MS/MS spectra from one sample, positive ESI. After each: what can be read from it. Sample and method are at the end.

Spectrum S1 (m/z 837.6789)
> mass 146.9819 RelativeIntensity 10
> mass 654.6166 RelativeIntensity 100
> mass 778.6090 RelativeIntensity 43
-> Probably SM 42:1;O2, C47H95N2O6P, as [M+Na]+. (p = 0.83). Eluted at 24.4 min.
Peak formulas, by exact mass: m/z 778.6090 C44H86NNaO6P+; m/z 146.9819 C2H5NaO4P+

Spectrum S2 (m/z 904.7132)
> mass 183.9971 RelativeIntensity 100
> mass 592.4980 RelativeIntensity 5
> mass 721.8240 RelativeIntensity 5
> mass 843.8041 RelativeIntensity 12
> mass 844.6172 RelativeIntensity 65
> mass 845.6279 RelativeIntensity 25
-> Best ion formula, uncertain: C54H99NO7P+. A better scan would help confirm this. Much of the strong signal is not assigned to this ion. Eluted at 24.1 min.

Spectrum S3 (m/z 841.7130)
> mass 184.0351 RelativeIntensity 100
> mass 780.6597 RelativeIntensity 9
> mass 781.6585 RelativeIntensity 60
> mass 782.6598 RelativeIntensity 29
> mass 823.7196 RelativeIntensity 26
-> Best ion formula, uncertain: C49H98N2O6P+. A better scan would help confirm this. Eluted at 24.4 min.

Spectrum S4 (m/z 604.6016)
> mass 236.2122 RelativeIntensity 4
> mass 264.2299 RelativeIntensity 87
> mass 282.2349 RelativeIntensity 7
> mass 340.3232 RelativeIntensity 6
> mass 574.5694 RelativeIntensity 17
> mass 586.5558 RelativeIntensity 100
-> Composition C40H78NO2+; not identified further. A better scan would help confirm this. Eluted at 24.5 min.

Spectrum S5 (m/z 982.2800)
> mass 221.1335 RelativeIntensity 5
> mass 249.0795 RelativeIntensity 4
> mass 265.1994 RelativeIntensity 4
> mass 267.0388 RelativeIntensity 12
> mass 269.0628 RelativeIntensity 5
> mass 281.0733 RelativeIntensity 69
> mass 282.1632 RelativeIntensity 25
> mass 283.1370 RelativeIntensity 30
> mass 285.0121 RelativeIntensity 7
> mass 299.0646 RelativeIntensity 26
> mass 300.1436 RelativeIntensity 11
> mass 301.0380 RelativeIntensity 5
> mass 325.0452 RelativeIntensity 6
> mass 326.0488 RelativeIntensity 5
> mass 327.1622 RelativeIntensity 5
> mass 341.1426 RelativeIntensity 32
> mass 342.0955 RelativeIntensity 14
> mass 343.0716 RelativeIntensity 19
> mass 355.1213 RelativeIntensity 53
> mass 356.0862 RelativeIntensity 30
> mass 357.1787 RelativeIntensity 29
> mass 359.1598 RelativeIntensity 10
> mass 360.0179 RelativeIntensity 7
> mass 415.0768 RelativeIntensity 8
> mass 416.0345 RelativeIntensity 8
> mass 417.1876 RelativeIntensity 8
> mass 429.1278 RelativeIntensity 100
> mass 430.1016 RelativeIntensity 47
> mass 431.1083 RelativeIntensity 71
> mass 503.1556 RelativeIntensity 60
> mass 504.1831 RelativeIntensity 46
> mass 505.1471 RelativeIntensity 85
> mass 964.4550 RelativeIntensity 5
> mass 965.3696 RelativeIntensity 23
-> Best ion formula, uncertain: C43H52NO25+. A better scan would help confirm this. (p = 0.75). Eluted at 24.7 min.
Peak formulas, by exact mass: m/z 505.1471 C28H25O9+; m/z 504.1831 C22H32O13+•; m/z 503.1556 C25H27O11+; m/z 429.1278 C33H17O+; m/z 357.1787 C17H27NO7+•; m/z 355.1213 C23H17NO3+•; m/z 342.0955 C15H18O9+•; m/z 300.1436 C14H22NO6+

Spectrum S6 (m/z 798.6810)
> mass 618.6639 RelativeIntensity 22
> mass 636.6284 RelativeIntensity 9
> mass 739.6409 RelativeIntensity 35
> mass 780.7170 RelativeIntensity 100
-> Composition C47H92NO8+; not identified further. A better scan would help confirm this. Much of the strong signal is not assigned to this ion. Eluted at 24.0 min.

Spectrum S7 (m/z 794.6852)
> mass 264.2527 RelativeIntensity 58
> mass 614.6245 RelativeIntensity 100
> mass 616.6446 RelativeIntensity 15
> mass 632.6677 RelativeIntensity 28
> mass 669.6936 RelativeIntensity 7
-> Probably HexCer 42:1;O2, C48H93NO8, as [M+H-H2O]+. A better scan would help confirm this. (p = 0.86). Eluted at 24.6 min.
Peak formulas, by exact mass: m/z 632.6677 C43H86NO+; m/z 614.6245 C42H80NO+

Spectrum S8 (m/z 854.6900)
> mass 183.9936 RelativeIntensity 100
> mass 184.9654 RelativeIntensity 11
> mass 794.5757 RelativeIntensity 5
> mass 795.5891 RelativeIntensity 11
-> Tentatively the lipid PC O-42:4 (C50H94NO7P, [M+H]+). What was isolated is the M+2 isotope of that ion. (p = 0.59). Eluted at 24.1 min.

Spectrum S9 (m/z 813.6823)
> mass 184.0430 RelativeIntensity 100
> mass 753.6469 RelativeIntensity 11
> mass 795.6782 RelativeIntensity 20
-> Probably SM 42:2;O2, C47H93N2O6P, as [M+H]+. A better scan would help confirm this. (p = 0.81). Eluted at 23.9 min.

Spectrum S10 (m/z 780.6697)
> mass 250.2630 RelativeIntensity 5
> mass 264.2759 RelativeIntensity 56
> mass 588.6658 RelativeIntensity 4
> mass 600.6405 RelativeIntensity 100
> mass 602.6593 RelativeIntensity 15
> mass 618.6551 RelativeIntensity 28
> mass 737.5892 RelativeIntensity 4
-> Best ion formula, uncertain: C47H90NO7+. A better scan would help confirm this. Eluted at 24.0 min.

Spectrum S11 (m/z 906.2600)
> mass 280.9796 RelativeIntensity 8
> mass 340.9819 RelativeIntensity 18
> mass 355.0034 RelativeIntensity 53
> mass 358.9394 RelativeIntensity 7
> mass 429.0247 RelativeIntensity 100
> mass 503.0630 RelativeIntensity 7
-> Reads as siloxane background ion. A better scan would help confirm this. (p = 0.93). Eluted at 24.1 min.

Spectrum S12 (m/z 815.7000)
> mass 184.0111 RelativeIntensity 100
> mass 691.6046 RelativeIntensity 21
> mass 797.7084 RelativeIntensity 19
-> Best ion formula, uncertain: C47H96N2O6P+. A better scan would help confirm this. Eluted at 24.1 min.

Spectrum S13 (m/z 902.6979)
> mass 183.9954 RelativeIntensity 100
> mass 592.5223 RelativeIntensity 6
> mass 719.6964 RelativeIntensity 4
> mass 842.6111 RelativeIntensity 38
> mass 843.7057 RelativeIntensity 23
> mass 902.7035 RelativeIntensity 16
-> Probably PC O-46:7, C54H96NO7P, as [M+H]+. A better scan would help confirm this. (p = 0.71). Eluted at 23.7 min.

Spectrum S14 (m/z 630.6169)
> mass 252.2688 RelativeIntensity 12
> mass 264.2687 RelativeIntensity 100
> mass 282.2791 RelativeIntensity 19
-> Tentatively the lipid Cer 42:2;O2 (C42H81NO3, [M+H-H2O]+). (p = 0.67). Eluted at 24.4 min.
Peak formulas, by exact mass: m/z 282.2791 C18H36NO+; m/z 264.2687 C18H34N+; m/z 252.2688 C17H34N+

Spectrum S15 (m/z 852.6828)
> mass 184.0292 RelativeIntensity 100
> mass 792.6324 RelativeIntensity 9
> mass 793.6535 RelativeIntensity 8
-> Best ion formula, uncertain: C50H95NO7P+. A better scan would help confirm this. (p = 0.79). Eluted at 24.0 min.
Peak formulas, by exact mass: m/z 184.0292 C8H9O3P+•

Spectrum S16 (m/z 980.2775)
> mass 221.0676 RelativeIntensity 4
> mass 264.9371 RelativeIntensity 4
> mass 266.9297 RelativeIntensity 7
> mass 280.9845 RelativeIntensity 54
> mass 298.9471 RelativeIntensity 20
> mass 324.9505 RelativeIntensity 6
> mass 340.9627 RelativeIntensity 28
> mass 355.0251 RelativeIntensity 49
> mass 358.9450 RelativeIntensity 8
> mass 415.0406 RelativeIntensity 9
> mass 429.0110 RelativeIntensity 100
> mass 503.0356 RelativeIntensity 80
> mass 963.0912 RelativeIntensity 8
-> C45H51NNaO22+; most likely C45H51NO22 as [M+Na]+. No structure assigned. A better scan would help confirm this. (p = 0.92). Eluted at 24.6 min.
Peak formulas, by exact mass: m/z 429.0110 C10H14NaO17+; m/z 415.0406 C21H12NaO8+; m/z 340.9627 C8H5O15+; m/z 324.9505 C2H6NaO17+

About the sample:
Organism: Homo sapiens
Acquired on: LTQ Velos ETD
Sample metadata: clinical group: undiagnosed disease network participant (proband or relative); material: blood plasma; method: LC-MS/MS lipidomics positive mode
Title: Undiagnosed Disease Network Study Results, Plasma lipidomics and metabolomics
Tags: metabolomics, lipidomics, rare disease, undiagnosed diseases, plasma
